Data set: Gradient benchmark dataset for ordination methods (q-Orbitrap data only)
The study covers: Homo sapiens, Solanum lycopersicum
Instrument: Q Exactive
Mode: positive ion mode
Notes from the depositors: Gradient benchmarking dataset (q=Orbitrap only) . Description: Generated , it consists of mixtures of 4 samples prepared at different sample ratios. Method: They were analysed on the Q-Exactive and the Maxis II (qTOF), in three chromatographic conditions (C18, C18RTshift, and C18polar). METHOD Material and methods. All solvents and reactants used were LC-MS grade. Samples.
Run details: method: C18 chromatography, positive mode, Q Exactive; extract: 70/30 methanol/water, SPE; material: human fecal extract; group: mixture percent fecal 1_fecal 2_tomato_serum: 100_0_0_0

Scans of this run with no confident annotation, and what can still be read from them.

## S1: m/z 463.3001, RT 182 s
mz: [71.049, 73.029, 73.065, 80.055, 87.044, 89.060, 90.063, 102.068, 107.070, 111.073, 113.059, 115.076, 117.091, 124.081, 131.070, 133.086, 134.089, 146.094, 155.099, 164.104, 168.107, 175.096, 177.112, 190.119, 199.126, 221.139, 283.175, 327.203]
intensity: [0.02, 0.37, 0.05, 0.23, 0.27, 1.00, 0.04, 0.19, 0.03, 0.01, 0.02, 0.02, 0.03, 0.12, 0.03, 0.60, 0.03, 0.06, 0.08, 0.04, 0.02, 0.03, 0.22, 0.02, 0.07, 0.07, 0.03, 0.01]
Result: Fragments with one fitting formula: 89.060 C4H9O2+, 87.044 C4H7O2+, 73.065 C4H9O+, 73.029 C3H5O2+. Often a marker: 89.060 (polyethylene glycol unit); isomers are possible.

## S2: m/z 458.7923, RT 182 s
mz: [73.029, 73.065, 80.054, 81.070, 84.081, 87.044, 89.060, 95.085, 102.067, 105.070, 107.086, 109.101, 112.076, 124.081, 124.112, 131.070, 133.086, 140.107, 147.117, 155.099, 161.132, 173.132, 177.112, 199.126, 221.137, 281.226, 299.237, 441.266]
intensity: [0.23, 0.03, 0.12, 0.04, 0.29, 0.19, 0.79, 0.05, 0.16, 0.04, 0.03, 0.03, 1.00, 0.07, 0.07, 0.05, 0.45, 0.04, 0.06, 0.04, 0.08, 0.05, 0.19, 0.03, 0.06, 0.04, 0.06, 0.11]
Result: Fragments with one fitting formula: 161.132 C12H17+, 147.117 C11H15+, 124.112 C8H14N+, 112.076 C6H10NO+, 89.060 C4H9O2+, 87.044 C4H7O2+, 84.081 C5H10N+, 73.029 C3H5O2+. Often a marker: 89.060 (polyethylene glycol unit), 84.081 (lysine or pipecolate immonium); isomers are possible.

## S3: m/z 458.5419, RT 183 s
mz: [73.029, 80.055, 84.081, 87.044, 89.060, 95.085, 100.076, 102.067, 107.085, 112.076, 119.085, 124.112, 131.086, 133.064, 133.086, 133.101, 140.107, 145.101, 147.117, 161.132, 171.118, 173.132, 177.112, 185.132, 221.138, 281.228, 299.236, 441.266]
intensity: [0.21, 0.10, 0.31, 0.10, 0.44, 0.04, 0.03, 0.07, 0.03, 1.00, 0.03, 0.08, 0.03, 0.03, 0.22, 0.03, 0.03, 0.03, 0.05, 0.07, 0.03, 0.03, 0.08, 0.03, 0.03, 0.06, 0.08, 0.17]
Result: Fragments with one fitting formula: 161.132 C12H17+, 147.117 C11H15+, 124.112 C8H14N+, 112.076 C6H10NO+, 89.060 C4H9O2+, 87.044 C4H7O2+, 84.081 C5H10N+, 73.029 C3H5O2+. Often a marker: 89.060 (polyethylene glycol unit), 84.081 (lysine or pipecolate immonium); isomers are possible.

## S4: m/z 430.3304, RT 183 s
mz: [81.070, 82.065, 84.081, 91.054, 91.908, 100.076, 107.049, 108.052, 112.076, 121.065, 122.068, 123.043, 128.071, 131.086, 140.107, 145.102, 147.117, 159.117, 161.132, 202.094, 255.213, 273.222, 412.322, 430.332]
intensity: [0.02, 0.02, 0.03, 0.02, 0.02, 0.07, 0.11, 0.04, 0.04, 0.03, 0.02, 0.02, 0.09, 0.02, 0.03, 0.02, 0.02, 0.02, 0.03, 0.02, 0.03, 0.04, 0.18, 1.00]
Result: Ion formula probably C27H44NO3+. This scan alone may not settle the call. Estimated probability 0.86.
Peak assignments: 430.332: C27H44NO3+ (precursor); 412.322: C27H42NO2+ (H2O lost); 273.222: C19H29O+; 161.132: C12H17+; 159.117: C12H15+; 147.117: C11H15+; 145.102: C11H13+; 140.107: C8H14NO+; 131.086: C10H11+; 128.071: C6H10NO2+; 123.043: C7H7O2+; 121.065: C8H9O+; 112.076: C6H10NO+; 107.049: C7H7O+; 100.076: C5H10NO+; 91.054: C7H7+; 84.081: C5H10N+; 82.065: C5H8N+; 81.070: C6H9+

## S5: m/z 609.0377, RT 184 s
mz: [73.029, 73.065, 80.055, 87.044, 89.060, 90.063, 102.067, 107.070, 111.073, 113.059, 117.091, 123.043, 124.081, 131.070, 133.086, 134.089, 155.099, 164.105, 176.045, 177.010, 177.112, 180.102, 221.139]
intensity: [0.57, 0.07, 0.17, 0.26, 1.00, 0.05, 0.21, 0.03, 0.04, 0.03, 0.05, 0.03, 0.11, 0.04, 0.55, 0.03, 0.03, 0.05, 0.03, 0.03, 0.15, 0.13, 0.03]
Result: Fragments with one fitting formula: 89.060 C4H9O2+, 87.044 C4H7O2+, 73.065 C4H9O+, 73.029 C3H5O2+. Often a marker: 89.060 (polyethylene glycol unit); isomers are possible.

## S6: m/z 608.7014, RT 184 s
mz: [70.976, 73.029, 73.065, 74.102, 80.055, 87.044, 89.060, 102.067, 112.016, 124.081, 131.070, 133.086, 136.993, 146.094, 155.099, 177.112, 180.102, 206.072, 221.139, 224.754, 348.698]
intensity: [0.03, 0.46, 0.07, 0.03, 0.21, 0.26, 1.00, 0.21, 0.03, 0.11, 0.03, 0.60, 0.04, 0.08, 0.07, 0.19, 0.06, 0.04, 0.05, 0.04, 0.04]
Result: Fragments with one fitting formula: 89.060 C4H9O2+, 87.044 C4H7O2+, 73.065 C4H9O+, 73.029 C3H5O2+. Often a marker: 89.060 (polyethylene glycol unit); isomers are possible.

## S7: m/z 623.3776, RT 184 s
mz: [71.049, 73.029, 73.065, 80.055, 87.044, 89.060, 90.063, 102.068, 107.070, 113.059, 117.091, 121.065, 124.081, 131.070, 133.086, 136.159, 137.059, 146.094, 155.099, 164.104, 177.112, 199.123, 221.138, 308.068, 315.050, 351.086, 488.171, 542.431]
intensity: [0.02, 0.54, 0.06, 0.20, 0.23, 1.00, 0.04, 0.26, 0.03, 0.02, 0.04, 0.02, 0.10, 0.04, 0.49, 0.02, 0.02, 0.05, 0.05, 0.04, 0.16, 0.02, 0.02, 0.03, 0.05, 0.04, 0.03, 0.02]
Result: Fragments with one fitting formula: 89.060 C4H9O2+, 87.044 C4H7O2+, 73.065 C4H9O+, 73.029 C3H5O2+. Often a marker: 89.060 (polyethylene glycol unit); isomers are possible. Ranked ion formulas (unconfirmed): C34H55O10+ (78% of fragment height); C32H56NaO10+ (78% of fragment height).

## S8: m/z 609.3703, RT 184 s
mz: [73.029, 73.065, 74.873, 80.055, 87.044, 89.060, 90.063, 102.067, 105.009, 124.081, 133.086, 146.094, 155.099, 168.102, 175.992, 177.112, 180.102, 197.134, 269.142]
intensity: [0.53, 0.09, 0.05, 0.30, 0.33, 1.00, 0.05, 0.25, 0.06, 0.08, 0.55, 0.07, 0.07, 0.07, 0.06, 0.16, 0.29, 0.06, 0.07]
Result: Fragments with one fitting formula: 89.060 C4H9O2+, 87.044 C4H7O2+, 73.065 C4H9O+, 73.029 C3H5O2+. Often a marker: 89.060 (polyethylene glycol unit); isomers are possible.

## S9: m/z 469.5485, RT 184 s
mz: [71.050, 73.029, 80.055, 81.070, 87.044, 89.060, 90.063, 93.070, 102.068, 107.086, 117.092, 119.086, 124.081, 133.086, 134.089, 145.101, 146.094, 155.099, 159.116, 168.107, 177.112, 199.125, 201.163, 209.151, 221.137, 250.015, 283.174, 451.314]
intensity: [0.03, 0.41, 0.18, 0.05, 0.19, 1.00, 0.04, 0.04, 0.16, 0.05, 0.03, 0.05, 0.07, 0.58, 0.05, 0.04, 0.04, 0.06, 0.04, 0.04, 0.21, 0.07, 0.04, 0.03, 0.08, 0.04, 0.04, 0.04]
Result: Fragments with one fitting formula: 89.060 C4H9O2+, 87.044 C4H7O2+, 73.029 C3H5O2+. Often a marker: 89.060 (polyethylene glycol unit); isomers are possible.

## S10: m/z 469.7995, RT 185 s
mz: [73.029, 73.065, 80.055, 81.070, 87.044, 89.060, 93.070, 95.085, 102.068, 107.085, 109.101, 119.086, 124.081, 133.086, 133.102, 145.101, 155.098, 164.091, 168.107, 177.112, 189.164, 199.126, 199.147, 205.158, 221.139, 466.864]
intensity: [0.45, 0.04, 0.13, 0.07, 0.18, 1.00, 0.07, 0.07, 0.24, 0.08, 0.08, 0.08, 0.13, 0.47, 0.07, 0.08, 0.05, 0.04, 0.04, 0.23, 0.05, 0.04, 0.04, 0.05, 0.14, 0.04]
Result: Fragments with one fitting formula: 145.101 C11H13+, 119.086 C9H11+, 109.101 C8H13+, 107.085 C8H11+, 95.085 C7H11+, 93.070 C7H9+, 89.060 C4H9O2+, 87.044 C4H7O2+, 81.070 C6H9+, 73.029 C3H5O2+. Often a marker: 89.060 (polyethylene glycol unit); isomers are possible.

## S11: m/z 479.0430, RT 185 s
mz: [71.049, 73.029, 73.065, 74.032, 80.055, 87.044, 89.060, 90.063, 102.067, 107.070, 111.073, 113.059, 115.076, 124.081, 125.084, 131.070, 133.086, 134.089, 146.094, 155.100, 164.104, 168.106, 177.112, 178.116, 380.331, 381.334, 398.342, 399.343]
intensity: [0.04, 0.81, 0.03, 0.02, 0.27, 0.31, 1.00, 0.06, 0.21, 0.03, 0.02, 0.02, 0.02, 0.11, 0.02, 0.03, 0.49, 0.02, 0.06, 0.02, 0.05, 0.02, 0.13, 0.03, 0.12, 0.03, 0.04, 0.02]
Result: Fragments with one fitting formula: 89.060 C4H9O2+, 87.044 C4H7O2+, 73.029 C3H5O2+. Often a marker: 89.060 (polyethylene glycol unit); isomers are possible. Ranked ion formulas (unconfirmed): C13H20O17P+ (71% of fragment height).

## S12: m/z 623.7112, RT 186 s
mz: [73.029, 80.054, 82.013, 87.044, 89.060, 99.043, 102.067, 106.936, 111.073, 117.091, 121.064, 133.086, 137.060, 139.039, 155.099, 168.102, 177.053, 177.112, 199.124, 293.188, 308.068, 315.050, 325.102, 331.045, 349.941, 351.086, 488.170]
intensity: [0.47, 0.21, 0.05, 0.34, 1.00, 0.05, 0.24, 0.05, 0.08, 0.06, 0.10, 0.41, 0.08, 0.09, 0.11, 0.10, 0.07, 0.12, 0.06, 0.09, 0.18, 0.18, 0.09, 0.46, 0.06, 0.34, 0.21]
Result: Fragments with one fitting formula: 139.039 C7H7O3+, 137.060 C8H9O2+, 121.064 C8H9O+, 117.091 C6H13O2+, 89.060 C4H9O2+, 87.044 C4H7O2+, 73.029 C3H5O2+. Often a marker: 89.060 (polyethylene glycol unit); isomers are possible.

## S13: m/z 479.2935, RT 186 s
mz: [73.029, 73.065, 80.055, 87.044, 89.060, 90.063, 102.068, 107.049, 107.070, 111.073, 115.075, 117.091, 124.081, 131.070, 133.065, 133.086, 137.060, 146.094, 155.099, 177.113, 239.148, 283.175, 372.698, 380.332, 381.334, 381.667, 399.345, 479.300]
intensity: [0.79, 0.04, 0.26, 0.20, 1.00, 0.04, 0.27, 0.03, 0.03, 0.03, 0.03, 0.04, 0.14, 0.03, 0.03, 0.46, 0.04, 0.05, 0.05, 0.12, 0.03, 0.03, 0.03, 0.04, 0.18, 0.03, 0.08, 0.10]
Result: Fragments with one fitting formula: 89.060 C4H9O2+, 87.044 C4H7O2+, 73.029 C3H5O2+. Often a marker: 89.060 (polyethylene glycol unit); isomers are possible.

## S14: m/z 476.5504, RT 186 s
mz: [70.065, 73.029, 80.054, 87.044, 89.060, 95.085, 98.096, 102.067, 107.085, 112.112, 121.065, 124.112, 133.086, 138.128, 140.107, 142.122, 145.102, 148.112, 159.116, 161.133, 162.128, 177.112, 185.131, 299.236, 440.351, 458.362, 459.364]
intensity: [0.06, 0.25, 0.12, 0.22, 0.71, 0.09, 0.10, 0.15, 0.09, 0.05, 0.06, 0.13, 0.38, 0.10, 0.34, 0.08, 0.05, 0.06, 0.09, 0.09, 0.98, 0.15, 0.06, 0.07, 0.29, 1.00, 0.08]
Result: Fragments with one fitting formula: 162.128 C11H16N+, 161.133 C12H17+, 159.116 C12H15+, 148.112 C10H14N+, 145.102 C11H13+, 142.122 C8H16NO+, 140.107 C8H14NO+, 138.128 C9H16N+, 124.112 C8H14N+, 121.065 C8H9O+, 112.112 C7H14N+, 107.085 C8H11+, 98.096 C6H12N+, 95.085 C7H11+, 89.060 C4H9O2+, 87.044 C4H7O2+, 73.029 C3H5O2+, 70.065 C4H8N+. Often a marker: 89.060 (polyethylene glycol unit); isomers are possible.

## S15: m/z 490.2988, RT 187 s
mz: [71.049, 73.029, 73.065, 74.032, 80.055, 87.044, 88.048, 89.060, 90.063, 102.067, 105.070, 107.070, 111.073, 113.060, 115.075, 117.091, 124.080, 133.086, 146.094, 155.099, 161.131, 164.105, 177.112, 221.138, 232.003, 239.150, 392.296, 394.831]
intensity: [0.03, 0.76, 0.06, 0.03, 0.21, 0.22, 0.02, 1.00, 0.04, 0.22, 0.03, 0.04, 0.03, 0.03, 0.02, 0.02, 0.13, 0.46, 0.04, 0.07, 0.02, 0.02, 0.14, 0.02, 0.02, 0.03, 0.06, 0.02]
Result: Fragments with one fitting formula: 89.060 C4H9O2+, 87.044 C4H7O2+, 73.065 C4H9O+, 73.029 C3H5O2+. Often a marker: 89.060 (polyethylene glycol unit); isomers are possible.
